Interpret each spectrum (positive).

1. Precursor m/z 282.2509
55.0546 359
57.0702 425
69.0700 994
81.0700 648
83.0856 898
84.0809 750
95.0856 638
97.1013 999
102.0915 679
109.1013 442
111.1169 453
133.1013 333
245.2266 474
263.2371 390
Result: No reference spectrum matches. No formula scored well. By mass alone: 102.0915 C5H12NO+, 81.0700 C6H9+, 69.0700 C5H9+, 57.0702 C4H9+, 55.0546 C4H7+. Eluted at 6.6 min.

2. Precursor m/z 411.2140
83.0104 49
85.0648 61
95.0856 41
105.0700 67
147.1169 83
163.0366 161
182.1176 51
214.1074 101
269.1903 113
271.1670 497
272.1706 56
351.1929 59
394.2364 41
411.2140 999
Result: Likely formula C23H32O5 ([M+Na]+, ion C23H32NaO5+). Estimated probability 0.88. Eluted at 6.3 min.
Possible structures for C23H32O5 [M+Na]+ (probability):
Tricycloalternarene b, CC(=O)OCC(C)=CCCC(C)C1=CCC2(C)OC3=C(CC12)C(=O)C(O)CC3, p=0.11
not listed, p=0.89
Peaks:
83.0104 C2H4NaO2+
85.0648 C5H9O+
95.0856 C7H11+
105.0700 C8H9+
147.1169 C11H15+
163.0366 C7H8NaO3+
269.1903 C19H25O+
271.1670 C16H24NaO2+
351.1929 C21H28NaO3+ (C2H4O2 lost)
411.2140 C23H32NaO5+ precursor

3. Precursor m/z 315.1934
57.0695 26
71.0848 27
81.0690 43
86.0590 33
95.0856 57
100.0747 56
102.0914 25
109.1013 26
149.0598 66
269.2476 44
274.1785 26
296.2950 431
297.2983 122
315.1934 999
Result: Best ion formula, uncertain: C18H28NaO3+. A better scan would help confirm this. Eluted at 6.4 min.

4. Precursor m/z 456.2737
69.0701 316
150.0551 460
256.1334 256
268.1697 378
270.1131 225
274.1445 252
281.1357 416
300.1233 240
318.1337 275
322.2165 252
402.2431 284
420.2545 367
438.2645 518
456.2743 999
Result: Best ion formula, uncertain: C27H38NO5+. Estimated probability 0.59. Eluted at 6.5 min.
Peaks:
69.0701 C5H9+
150.0551 C8H8NO2+
256.1334 C16H18NO2+
268.1697 C18H22NO+
270.1131 C16H16NO3+
274.1445 C16H20NO3+
300.1233 C17H18NO4+
318.1337 C17H20NO5+
322.2165 C22H28NO+
402.2431 C27H32NO2+ (3 H2O lost)
420.2545 C27H34NO3+ (2 H2O lost)
438.2645 C27H36NO4+ (H2O lost)
456.2743 C27H38NO5+ precursor

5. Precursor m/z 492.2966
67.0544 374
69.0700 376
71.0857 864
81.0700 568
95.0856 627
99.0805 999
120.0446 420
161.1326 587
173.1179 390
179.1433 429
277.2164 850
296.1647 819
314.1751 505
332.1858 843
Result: Best ion formula, uncertain: C27H42NO7+. This ion alone may not settle the call. Estimated probability 0.52. Eluted at 6.5 min.
Peaks:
67.0544 C5H7+
69.0700 C5H9+
71.0857 C5H11+
81.0700 C6H9+
95.0856 C7H11+
99.0805 C6H11O+
120.0446 C7H6NO+
161.1326 C12H17+
173.1179 C9H17O3+
179.1433 C12H19O+
277.2164 C18H29O2+
314.1751 C19H24NO3+
332.1858 C19H26NO4+

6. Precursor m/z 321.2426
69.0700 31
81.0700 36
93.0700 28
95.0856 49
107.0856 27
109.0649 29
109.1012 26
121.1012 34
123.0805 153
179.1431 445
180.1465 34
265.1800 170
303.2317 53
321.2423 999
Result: A weak lead: FA 20:4;O, C20H32O3, [M+H]+. Estimated probability 0.53. Eluted at 6.6 min.
Peaks:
69.0700 C5H9+
81.0700 C6H9+
93.0700 C7H9+
95.0856 C7H11+
107.0856 C8H11+
109.0649 C7H9O+
109.1012 C8H13+
123.0805 C8H11O+
179.1431 C12H19O+
265.1800 C16H25O3+ (C4H8 lost)
303.2317 C20H31O2+ (H2O lost)
321.2423 C20H33O3+ precursor

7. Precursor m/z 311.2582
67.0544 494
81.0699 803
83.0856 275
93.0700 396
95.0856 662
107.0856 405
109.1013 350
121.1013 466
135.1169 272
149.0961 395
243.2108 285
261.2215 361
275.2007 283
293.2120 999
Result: Composition C19H35O3+; not identified further. Estimated probability 1.00. Eluted at 6.5 min.
Peaks:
67.0544 C5H7+
81.0699 C6H9+
83.0856 C6H11+
93.0700 C7H9+
95.0856 C7H11+
107.0856 C8H11+
109.1013 C8H13+
135.1169 C10H15+
149.0961 C10H13O+
243.2108 C18H27+ (CH8O3 lost)
261.2215 C18H29O+ (CH6O2 lost)

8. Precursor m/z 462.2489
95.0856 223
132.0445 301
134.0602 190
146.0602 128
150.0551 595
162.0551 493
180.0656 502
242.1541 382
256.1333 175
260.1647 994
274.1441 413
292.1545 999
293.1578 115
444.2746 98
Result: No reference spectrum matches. Ranked ion formulas (unconfirmed): C25H36NO7+ (score 0.76, explains 88%). Under C25H36NO7+: peaks explained: 292.1545 C16H22NO4+, 274.1441 C16H20NO3+, 260.1647 C16H22NO2+, 256.1333 C16H18NO2+, 242.1541 C16H20NO+, 180.0656 C9H10NO3+, 162.0551 C9H8NO2+, 150.0551 C8H8NO2+, 95.0856 C7H11+. Eluted at 6.3 min.

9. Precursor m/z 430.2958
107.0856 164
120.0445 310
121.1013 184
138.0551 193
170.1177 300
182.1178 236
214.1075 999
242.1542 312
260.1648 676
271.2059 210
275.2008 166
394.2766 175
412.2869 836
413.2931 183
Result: [M+H]+ of C26H39NO4; probably CCC(C)c1c(O)c(C(=O)C2C3C(C)CC(C)CC3C=CC2C2(C)OC2C)c(O)n1C or a near isomer. Likely class: Organooxygen compounds. Estimated probability 0.79. Eluted at 6.4 min.
Possible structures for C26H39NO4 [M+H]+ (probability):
CCC(C)c1c(O)c(C(=O)C2C3C(C)CC(C)CC3C=CC2C2(C)OC2C)c(O)n1C, p=0.27
C=C(C(C)O)C1C=CC2CC(C)CC(C)C2C1C(O)=C1C(=O)C(C(C)CC)N(C)C1=O, p=0.10
CC1=CC2CC(C)CC(C)C2C(C(=O)C2=C(O)C(C(C)C)N(C)C2=O)C1C1(C)OC1C, p=0.06
CC(C)CC1C(=O)C(=C(O)C2C3C(C)CC(C)CC3C=CC2C2(C)OC2C)C(=O)N1C, p=0.05
not listed, p=0.52
Peaks:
107.0856 C8H11+
120.0445 C7H6NO+
138.0551 C7H8NO2+
170.1177 C9H16NO2+
182.1178 C10H16NO2+
214.1075 C10H16NO4+
242.1542 C16H20NO+
260.1648 C16H22NO2+
271.2059 C19H27O+
275.2008 C18H27O2+

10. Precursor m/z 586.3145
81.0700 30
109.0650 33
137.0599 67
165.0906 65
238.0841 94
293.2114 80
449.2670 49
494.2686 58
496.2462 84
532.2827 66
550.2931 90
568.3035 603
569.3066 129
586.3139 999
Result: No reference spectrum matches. Ranked ion formulas (unconfirmed): C34H45NNaO6+ (score 0.22, explains 90%). Precursor loses H2O to 568.3035, 2 H2O to 550.2931, 3 H2O to 532.2827. By mass alone: 137.0599 C8H9O2+, 109.0650 C7H9O+, 81.0700 C6H9+. Eluted at 6.4 min.

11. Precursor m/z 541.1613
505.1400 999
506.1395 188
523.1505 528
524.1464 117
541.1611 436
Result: Best ion formula, uncertain: C30H25N2O8+. Estimated probability 0.69. Eluted at 6.5 min.
Peaks:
505.1400 C30H21N2O6+ (2 H2O lost)
523.1505 C30H23N2O7+ (H2O lost)
541.1611 C30H25N2O8+ precursor

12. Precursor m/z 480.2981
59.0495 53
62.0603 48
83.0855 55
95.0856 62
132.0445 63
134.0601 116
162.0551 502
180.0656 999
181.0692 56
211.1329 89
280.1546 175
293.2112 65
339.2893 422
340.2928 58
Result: Likely formula C26H41NO7 ([M+H]+, ion C26H42NO7+). Estimated probability 0.80. Eluted at 6.6 min.
Peaks:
59.0495 C3H7O+
62.0603 C2H8NO+
83.0855 C6H11+
95.0856 C7H11+
132.0445 C8H6NO+
134.0601 C8H8NO+
162.0551 C9H8NO2+
180.0656 C9H10NO3+
211.1329 C12H19O3+
280.1546 C15H22NO4+
293.2112 C18H29O3+
339.2893 C21H39O3+

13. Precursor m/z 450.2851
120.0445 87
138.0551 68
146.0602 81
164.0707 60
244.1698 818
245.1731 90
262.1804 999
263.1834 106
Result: Best ion formula, uncertain: C25H40NO6+. A better scan would help confirm this. Estimated probability 0.80. Eluted at 6.4 min.
Peaks:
120.0445 C7H6NO+
138.0551 C7H8NO2+
146.0602 C9H8NO+
164.0707 C9H10NO2+
244.1698 C16H22NO+
262.1804 C16H24NO2+

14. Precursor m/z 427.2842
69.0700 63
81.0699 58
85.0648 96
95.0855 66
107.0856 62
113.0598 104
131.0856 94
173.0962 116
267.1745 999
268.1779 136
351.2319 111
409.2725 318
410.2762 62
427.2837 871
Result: Likely formula C27H38O4 ([M+H]+, ion C27H39O4+). Likely class: Steroids and steroid derivatives. Estimated probability 0.86. Eluted at 6.5 min.
Peaks:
69.0700 C5H9+
81.0699 C6H9+
85.0648 C5H9O+
95.0855 C7H11+
107.0856 C8H11+
113.0598 C6H9O2+
131.0856 C10H11+
173.0962 C12H13O+
267.1745 C19H23O+
351.2319 C24H31O2+ (C3H8O2 lost)
427.2837 C27H39O4+ precursor

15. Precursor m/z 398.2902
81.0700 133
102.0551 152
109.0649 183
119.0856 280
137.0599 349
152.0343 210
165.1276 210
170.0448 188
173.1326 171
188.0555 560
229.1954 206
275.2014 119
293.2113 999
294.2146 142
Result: Composition C22H40NO5+; not identified further. A better scan would help confirm this. Estimated probability 0.96. Eluted at 6.5 min.
Peaks:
81.0700 C6H9+
102.0551 C4H8NO2+
109.0649 C7H9O+
119.0856 C9H11+
137.0599 C8H9O2+
152.0343 C7H6NO3+
165.1276 C11H17O+
170.0448 C7H8NO4+
173.1326 C13H17+
188.0555 C7H10NO5+
293.2113 C18H29O3+

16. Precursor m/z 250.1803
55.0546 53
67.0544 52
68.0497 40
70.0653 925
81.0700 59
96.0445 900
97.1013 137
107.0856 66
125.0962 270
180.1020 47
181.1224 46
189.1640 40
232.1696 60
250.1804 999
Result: Tentatively 1-(2,3-dihydro-1H-pyrrol-1-yl)-2-methyldec-8-ene-1,3-dione, CC=CCCCCC(=O)C(C)C(=O)N1C=CCC1 (C15H23NO2, [M+H]+). Likely class: Organooxygen compounds. Estimated probability 0.51. Eluted at 6.6 min.
Possible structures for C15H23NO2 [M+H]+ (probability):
1-(2,3-dihydro-1H-pyrrol-1-yl)-2-methyldec-8-ene-1,3-dione, CC=CCCCCC(=O)C(C)C(=O)N1C=CCC1, p=0.51
not listed, p=0.49
Peaks:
55.0546 C4H7+
67.0544 C5H7+
68.0497 C4H6N+
70.0653 C4H8N+
81.0700 C6H9+
96.0445 C5H6NO+
97.1013 C7H13+
107.0856 C8H11+
125.0962 C8H13O+
180.1020 C10H14NO2+ (C5H10 lost)
181.1224 C11H17O2+ (C4H7N lost)
189.1640 C14H21+ (CH3NO2 lost)
232.1696 C15H22NO+ (H2O lost)
250.1804 C15H24NO2+ precursor

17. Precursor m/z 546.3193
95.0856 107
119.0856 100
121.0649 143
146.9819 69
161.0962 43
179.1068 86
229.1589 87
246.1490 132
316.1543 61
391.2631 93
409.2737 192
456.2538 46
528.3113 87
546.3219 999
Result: Best ion formula, uncertain: C34H44NO5+. Estimated probability 0.54. Eluted at 6.5 min.
Peaks:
95.0856 C7H11+
119.0856 C9H11+
121.0649 C8H9O+
161.0962 C11H13O+
179.1068 C11H15O2+
229.1589 C16H21O+
246.1490 C15H20NO2+
316.1543 C18H22NO4+
391.2631 C27H35O2+
409.2737 C27H37O3+
456.2538 C30H34NO3+ (C4H10O2 lost)
528.3113 C34H42NO4+ (H2O lost)
546.3219 C34H44NO5+ precursor

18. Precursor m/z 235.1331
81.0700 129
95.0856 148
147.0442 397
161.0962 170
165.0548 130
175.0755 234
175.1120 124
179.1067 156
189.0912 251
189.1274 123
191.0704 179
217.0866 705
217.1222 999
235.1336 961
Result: Likely formula C14H18O3 ([M+H]+, ion C14H19O3+). Estimated probability 0.75. Eluted at 6.4 min.
Peaks:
81.0700 C6H9+
95.0856 C7H11+
147.0442 C9H7O2+ (C5H12O lost)
161.0962 C11H13O+ (C3H6O2 lost)
165.0548 C9H9O3+ (C5H10 lost)
175.0755 C11H11O2+ (C3H8O lost)
175.1120 C12H15O+ (C2H4O2 lost)
179.1067 C11H15O2+ (C3H4O lost)
189.0912 C12H13O2+ (C2H6O lost)
189.1274 C13H17O+ (CH2O2 lost)
191.0704 C11H11O3+ (C3H8 lost)
217.1222 C14H17O2+ (H2O lost)
235.1336 C14H19O3+ precursor

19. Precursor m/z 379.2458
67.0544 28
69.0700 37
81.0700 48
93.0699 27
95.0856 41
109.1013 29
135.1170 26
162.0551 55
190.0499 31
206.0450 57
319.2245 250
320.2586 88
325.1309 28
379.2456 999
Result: Best ion formula, uncertain: C20H36NaO5+. Estimated probability 0.75. Eluted at 6.5 min.
Possible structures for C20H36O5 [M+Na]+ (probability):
PGF1alpha (LMFA03010137), CCCCCC(O)C=CC1C(O)CC(O)C1CCCCCCC(=O)O, p=0.10
not listed, p=0.90
Peaks:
67.0544 C5H7+
69.0700 C5H9+
81.0700 C6H9+
93.0699 C7H9+
95.0856 C7H11+
109.1013 C8H13+
135.1170 C10H15+
319.2245 C18H32NaO3+ (C2H4O2 lost)
379.2456 C20H36NaO5+ precursor

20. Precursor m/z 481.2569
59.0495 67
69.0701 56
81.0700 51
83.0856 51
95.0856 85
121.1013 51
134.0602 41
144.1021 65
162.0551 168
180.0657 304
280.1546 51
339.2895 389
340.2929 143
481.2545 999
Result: Composition C27H38NaO6+; not identified further. This ion alone may not settle the call. Much of the strong signal is not assigned to this ion. Eluted at 6.5 min.

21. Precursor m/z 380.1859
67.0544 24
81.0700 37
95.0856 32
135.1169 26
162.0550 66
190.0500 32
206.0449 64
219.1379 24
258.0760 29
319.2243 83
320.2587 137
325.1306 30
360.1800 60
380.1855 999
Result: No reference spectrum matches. No formula scored well. Precursor loses HF to 360.1800. By mass alone: 135.1169 C10H15+, 95.0856 C7H11+, 81.0700 C6H9+, 67.0544 C5H7+. Eluted at 6.5 min.

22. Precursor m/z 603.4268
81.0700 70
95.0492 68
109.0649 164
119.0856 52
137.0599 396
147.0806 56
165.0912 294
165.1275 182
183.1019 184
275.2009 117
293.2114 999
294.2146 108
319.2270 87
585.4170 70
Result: Best ion formula, uncertain: C36H59O7+. Estimated probability 0.77. Eluted at 6.5 min.
Peaks:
81.0700 C6H9+
95.0492 C6H7O+
109.0649 C7H9O+
119.0856 C9H11+
137.0599 C8H9O2+
147.0806 C10H11O+
165.0912 C10H13O2+
165.1275 C11H17O+
183.1019 C10H15O3+
275.2009 C18H27O2+
293.2114 C18H29O3+
319.2270 C20H31O3+
585.4170 C36H57O6+ (H2O lost)

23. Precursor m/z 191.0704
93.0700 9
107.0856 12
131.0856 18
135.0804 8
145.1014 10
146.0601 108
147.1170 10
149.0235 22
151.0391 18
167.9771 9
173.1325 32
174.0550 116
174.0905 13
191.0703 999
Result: Best ion formula, uncertain: C11H11O3+. Eluted at 6.3 min.

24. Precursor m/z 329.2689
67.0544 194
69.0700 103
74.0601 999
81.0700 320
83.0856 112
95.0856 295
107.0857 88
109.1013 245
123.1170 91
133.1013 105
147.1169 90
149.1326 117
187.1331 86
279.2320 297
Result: Likely formula C19H36O4 ([M+H]+, ion C19H37O4+). Estimated probability 0.82. Eluted at 6.5 min.
Peaks:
67.0544 C5H7+
69.0700 C5H9+
81.0700 C6H9+
83.0856 C6H11+
95.0856 C7H11+
107.0857 C8H11+
109.1013 C8H13+
123.1170 C9H15+
133.1013 C10H13+
147.1169 C11H15+
149.1326 C11H17+
187.1331 C10H19O3+
279.2320 C18H31O2+ (CH6O2 lost)

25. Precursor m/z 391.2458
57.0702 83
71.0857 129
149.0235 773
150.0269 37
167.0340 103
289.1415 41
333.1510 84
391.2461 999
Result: Likely formula C21H36O5 ([M+Na]+, ion C21H36NaO5+). A better scan would help confirm this. Estimated probability 0.89. Eluted at 6.4 min.
Peaks:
57.0702 C4H9+
71.0857 C5H11+
149.0235 C8H5O3+
167.0340 C8H7O4+
289.1415 C15H22NaO4+
391.2461 C21H36NaO5+ precursor

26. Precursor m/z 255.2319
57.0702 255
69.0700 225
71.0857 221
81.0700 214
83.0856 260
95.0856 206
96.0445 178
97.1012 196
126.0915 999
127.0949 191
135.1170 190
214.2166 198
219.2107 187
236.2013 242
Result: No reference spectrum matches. No formula scored well. Precursor loses 2 H2O to 219.2107. By mass alone: 97.1012 C7H13+, 95.0856 C7H11+, 83.0856 C6H11+, 81.0700 C6H9+, 71.0857 C5H11+, 69.0700 C5H9+, 57.0702 C4H9+. Eluted at 6.6 min.

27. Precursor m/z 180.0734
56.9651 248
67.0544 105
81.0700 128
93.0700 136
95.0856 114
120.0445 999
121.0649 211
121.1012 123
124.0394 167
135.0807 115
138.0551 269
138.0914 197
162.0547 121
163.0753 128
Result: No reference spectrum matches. No formula scored well. Eluted at 6.4 min.

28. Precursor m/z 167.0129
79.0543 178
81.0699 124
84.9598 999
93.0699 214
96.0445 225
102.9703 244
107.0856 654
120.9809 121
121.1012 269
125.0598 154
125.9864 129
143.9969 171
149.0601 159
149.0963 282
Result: Reads as inorganic or metal-containing ion. A better scan would help confirm this. Estimated probability 0.78. Eluted at 6.5 min.

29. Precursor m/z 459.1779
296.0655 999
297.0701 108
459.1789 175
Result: Likely formula C26H28O6 ([M+Na]+, ion C26H28NaO6+). Estimated probability 0.85. Eluted at 6.4 min.
Peaks:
296.0655 C15H13NaO5+•
459.1789 C26H28NaO6+ precursor

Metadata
Source: Alternaria
MS platform: Q Exactive
This injection: time: 3 weeks; material: fungal culture extract; method: C18 reverse phase, positive ESI, Q Exactive; extract: ethyl acetate
Data set: Chemical and Genetic Fungal Diversity
Tags: LCMS, ALTERNARIA
